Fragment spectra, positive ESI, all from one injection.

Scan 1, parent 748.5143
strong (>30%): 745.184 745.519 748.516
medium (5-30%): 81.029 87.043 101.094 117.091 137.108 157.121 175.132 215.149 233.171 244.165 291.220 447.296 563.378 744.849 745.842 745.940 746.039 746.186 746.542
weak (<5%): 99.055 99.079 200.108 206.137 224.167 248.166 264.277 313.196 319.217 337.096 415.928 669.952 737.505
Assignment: Small ions: 137.108 C8H13N2+, 99.055 C4H7N2O+, 87.043 C4H7O2+. Retention time: 545 s.

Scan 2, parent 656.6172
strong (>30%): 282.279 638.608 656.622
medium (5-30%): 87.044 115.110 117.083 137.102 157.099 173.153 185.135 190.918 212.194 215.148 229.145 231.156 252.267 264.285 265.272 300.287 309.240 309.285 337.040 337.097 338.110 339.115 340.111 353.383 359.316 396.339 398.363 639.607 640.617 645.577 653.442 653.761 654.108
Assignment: Tentatively the lipid Cer 40:0;O4 (C40H81NO5, [M+H]+). Retention time: 546 s.

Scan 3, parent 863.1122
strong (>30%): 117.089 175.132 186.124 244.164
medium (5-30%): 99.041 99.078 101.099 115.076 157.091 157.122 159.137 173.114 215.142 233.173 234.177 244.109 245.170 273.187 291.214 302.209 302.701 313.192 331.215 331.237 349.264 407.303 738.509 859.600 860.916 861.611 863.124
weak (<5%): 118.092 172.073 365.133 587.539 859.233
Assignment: Small ions: 157.122 C9H17O2+, 115.076 C6H11O2+. Retention time: 546 s.

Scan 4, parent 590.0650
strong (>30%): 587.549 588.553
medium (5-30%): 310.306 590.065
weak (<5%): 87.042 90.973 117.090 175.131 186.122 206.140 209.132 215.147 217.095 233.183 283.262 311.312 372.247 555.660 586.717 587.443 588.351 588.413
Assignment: Likely inorganic or metal-containing ion. Confidence 0.80. Retention time: 548 s.

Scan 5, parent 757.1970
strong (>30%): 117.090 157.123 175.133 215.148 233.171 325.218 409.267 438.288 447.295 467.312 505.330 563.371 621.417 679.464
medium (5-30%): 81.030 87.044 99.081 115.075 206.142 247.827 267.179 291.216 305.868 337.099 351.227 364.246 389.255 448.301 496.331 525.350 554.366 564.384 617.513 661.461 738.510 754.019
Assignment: Small ions: 157.123 C9H17O2+, 99.081 C6H11O+, 87.044 C4H7O2+. Retention time: 555 s.

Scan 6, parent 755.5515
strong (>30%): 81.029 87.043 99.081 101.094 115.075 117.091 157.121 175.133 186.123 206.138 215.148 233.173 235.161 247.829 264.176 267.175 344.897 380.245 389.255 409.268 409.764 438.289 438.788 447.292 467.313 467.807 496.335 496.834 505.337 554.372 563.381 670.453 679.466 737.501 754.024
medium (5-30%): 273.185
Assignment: Small ions: 115.075 C6H11O2+, 99.081 C6H11O+, 87.043 C4H7O2+. Retention time: 559 s.

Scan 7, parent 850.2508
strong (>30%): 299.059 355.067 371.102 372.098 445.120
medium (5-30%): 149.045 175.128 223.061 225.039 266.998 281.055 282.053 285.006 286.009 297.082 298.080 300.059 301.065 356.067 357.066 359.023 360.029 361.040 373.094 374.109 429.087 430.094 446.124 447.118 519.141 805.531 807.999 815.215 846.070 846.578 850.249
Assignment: Likely siloxane background ion. Confidence 0.95. Retention time: 567 s.

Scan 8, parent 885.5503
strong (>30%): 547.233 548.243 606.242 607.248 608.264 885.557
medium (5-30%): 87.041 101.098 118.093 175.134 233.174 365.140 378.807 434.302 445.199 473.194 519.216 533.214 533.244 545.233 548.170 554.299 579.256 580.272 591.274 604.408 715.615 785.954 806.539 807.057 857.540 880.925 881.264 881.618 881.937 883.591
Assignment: Likely formula C55H72N4O6 ([M+H]+, ion C55H73N4O6+). Retention time: 567 s.

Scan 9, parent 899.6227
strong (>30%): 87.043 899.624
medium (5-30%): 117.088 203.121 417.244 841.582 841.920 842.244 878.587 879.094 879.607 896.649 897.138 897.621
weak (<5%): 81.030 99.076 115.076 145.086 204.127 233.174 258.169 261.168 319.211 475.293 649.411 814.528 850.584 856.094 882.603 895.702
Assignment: Small ions: 145.086 C7H13O3+, 115.076 C6H11O2+. Retention time: 571 s.

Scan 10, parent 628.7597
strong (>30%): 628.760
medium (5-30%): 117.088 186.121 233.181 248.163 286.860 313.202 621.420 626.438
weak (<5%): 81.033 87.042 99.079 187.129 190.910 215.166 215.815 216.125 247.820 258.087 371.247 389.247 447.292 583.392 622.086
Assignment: Likely inorganic or metal-containing ion. A better scan would help confirm this. Confidence 0.73. Retention time: 572 s.

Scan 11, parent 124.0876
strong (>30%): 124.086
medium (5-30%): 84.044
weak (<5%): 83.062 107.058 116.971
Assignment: Tentative composition C6H10N3+. A better scan would help confirm this. Retention time: 574 s.

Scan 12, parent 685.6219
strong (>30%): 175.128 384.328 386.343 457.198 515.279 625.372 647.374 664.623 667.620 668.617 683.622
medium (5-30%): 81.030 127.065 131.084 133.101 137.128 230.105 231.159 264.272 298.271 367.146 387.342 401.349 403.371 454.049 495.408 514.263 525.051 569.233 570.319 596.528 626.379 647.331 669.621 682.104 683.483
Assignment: Tentative composition C44H81N2O3+. A better scan would help confirm this. Retention time: 576 s.

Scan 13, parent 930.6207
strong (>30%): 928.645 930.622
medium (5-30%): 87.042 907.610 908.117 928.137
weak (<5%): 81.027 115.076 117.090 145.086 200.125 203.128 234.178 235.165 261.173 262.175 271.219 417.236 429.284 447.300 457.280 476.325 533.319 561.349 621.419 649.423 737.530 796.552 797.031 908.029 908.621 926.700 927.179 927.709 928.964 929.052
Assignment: Small ions: 145.086 C7H13O3+, 115.076 C6H11O2+. Retention time: 579 s.

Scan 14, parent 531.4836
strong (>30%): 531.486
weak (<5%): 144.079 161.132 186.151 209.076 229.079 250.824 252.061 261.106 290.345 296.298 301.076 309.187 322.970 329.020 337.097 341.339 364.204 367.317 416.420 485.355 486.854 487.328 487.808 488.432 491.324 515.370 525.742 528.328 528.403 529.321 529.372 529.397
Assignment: Tentative composition C32H64N2NaO2+. Another ion of the same compound would help confirm this. Retention time: 582 s.

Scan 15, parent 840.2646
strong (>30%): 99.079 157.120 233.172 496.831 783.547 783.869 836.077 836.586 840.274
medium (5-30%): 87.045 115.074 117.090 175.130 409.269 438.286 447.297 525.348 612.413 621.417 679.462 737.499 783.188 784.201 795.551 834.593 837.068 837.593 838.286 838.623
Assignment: Mass differences fit C4H8 to 784.201. Small ions: 87.045 C4H7O2+. Retention time: 585 s.

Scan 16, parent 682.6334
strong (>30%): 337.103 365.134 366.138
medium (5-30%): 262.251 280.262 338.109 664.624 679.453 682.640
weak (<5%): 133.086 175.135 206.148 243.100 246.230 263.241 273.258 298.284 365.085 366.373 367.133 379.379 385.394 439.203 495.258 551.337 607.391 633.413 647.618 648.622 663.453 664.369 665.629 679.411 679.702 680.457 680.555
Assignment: Composition C42H84NO5+; not identified further. Retention time: 587 s.

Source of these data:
Acquired on: maXis
Run type: blank
Data set: Danone fermentation study
Accession: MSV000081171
